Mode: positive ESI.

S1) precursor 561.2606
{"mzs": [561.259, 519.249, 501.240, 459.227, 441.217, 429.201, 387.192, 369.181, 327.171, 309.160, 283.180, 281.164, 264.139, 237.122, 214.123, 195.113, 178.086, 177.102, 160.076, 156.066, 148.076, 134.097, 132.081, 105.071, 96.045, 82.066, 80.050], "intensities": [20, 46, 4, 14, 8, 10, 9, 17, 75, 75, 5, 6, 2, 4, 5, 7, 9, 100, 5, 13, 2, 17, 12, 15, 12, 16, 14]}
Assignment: Mass differences fit C2H2O to 519.249. Tentative composition C32H37N2O7+. (p = 0.70). It comes off at 1668 s.

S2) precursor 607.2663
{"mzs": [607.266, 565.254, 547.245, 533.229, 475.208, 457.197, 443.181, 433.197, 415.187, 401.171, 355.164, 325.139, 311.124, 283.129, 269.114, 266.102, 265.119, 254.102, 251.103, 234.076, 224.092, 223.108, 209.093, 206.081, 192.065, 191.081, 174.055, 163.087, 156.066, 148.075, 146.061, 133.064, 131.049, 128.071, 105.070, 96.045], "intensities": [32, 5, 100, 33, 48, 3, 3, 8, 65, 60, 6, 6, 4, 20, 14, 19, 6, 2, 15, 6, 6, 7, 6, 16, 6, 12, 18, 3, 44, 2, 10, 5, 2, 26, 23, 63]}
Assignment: Mass differences fit C2H4O2 to 547.245. Small ions: 156.066 C7H10NO3+, 128.071 C6H10NO2+, 105.070 C8H9+, 96.045 C5H6NO+. Ranked ion formulas (unconfirmed): C33H39N2O9+ 0.28. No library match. It comes off at 1629 s.

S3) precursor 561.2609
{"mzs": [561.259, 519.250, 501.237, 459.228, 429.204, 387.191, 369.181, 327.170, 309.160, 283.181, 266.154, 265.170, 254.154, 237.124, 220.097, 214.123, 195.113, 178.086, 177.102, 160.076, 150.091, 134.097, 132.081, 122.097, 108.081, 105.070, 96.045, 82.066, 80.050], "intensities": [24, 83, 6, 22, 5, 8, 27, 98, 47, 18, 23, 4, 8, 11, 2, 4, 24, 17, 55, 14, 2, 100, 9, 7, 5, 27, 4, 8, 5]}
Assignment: Mass differences fit C2H2O to 519.250. Tentative composition C32H37N2O7+. (p = 0.70). It comes off at 1629 s.

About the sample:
Source: Piper methysticum
Mass spectrometer: Q Exactive
Material: leaf
Strain: Issa
Data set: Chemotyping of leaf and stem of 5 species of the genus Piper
